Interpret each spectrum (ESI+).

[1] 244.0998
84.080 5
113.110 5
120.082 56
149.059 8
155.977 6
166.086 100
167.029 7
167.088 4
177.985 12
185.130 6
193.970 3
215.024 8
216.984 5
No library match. Tentative formulas, best first: C11H18NO3S+, score 0.55. Top candidate: [M+H]+ of C11H17NO3S. Under C11H18NO3S+: peaks explained: 166.086 C9H12NO2+, 120.082 C8H10N+. Elutes at 1.2 min.

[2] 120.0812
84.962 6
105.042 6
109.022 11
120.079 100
Tentative composition C8H10N+. May be an in-source fragment. Elutes at 1.3 min.

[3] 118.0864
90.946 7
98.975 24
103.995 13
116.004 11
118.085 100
Tentative composition C5H12NO2+. Elutes at 1.4 min.

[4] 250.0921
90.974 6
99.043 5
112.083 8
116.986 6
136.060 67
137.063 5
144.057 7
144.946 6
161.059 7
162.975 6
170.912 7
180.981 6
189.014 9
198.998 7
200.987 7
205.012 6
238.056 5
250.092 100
Composition C10H12N5O3+; not identified further. A better scan would help confirm this. Elutes at 1.7 min.
Possible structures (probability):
  Adenosine, Nc1ncnc2c1ncn2C1OC(CO)C(O)C1O as [M+H-H2O]+ 24%
  3-(6-aminopurin-9-yl)-2-oxabicyclo[3.1.0]hexane-4,6-diol, Nc1ncnc2c1ncn2C1OC2C(O)C2C1O as [M+H]+ 3%
  something else 73%

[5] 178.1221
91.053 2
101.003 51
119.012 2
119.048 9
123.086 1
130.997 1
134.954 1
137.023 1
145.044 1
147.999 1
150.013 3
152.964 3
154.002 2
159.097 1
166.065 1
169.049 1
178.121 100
Tentative composition C11H16NO+. A better scan would help confirm this. Elutes at 1.7 min.

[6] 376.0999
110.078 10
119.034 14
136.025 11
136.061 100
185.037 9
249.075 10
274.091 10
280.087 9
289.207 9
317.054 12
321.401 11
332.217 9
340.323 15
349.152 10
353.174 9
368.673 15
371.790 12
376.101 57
Tentative composition C12H19N5O7P+. A better scan would help confirm this. Elutes at 1.7 min.
Possible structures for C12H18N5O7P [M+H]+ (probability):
  CCOP(=O)(O)OCC1OC(n2cnc3c(N)ncnc32)C(O)C1O 23%
  COP(=O)(OC)OCC1OC(n2cnc3c(N)ncnc32)C(O)C1O 3%
  CCOC1C(O)C(COP(=O)(O)O)OC1n1cnc2c(N)ncnc21 3%
  something else 71%

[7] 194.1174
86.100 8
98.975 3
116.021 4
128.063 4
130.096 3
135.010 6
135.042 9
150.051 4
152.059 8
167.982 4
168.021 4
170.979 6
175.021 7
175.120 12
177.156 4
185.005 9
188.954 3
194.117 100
Tentative composition C11H16NO2+. Elutes at 1.7 min.

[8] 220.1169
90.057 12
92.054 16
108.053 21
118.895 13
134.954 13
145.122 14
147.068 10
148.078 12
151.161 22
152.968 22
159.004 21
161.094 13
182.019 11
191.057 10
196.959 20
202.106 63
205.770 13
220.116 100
Peaks explained: 202.106 C9H16NO4+, 145.122 C8H17O2+. Tentative composition C9H18NO5+. Elutes at 1.7 min.

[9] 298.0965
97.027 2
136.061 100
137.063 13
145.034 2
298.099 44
[M+H]+ of C11H15N5O3S; best candidate, uncertain: 5'-methylthioadenosine, CSCC1OC(n2cnc3c(N)ncnc32)C(O)C1O. Class: 5'-deoxyribonucleosides. Elutes at 1.8 min.
Possible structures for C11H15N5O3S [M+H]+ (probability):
  5'-methylthioadenosine, CSCC1OC(n2cnc3c(N)ncnc32)C(O)C1O 54%
  something else 46%

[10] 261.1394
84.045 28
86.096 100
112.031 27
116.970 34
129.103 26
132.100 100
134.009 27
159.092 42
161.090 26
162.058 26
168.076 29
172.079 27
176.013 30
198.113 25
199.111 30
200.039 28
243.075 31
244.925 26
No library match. Formula: undetermined. Fragments with one fitting formula: 86.096 C5H12N+, 84.045 C4H6NO+. Elutes at 1.9 min.

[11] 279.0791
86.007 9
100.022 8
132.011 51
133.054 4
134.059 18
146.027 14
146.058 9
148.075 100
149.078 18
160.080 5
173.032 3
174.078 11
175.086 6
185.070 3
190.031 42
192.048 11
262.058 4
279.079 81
Assigned ions: 190.031 C10H8NOS+, 148.075 C9H10NO+, 132.011 C4H6NO2S+. [M+H]+ of C13H14N2O3S; best candidate, uncertain: O=C(O)C1CSC(Cc2c[nH]c3ccc(O)cc23)N1. Class: Carboxylic acids and derivatives. Elutes at 1.9 min.
Possible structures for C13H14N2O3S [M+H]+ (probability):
  O=C(O)C1CSC(Cc2c[nH]c3ccc(O)cc23)N1 67%
  something else 33%

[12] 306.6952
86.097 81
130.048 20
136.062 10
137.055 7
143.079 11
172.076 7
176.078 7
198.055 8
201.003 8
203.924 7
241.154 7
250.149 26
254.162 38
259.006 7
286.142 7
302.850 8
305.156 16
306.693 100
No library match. Formula: undetermined. Fragments with one fitting formula: 86.097 C5H12N+. Elutes at 1.9 min.

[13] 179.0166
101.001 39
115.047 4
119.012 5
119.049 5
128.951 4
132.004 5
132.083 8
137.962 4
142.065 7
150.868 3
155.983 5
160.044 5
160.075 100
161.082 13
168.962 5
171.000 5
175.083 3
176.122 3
Tentative composition C4H12NaO2S2+. A better scan would help confirm this. Some main peaks are unassigned, so the spectrum may be mixed. Elutes at 1.9 min.

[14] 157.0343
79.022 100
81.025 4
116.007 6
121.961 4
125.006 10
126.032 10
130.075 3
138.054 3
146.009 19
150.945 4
Tentative composition C4H13O2S2+. Elutes at 2.1 min.

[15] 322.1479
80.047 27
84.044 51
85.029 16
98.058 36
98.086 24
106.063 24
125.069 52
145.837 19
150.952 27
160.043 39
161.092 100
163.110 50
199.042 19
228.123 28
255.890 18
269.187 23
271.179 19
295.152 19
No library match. Formula: undetermined. Fragments with one fitting formula: 85.029 C4H5O2+, 84.044 C4H6NO+. Elutes at 2.1 min.

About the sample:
Species: Mus musculus
Mass spectrometer: maXis
Study: CalTech murine model autism study
MassIVE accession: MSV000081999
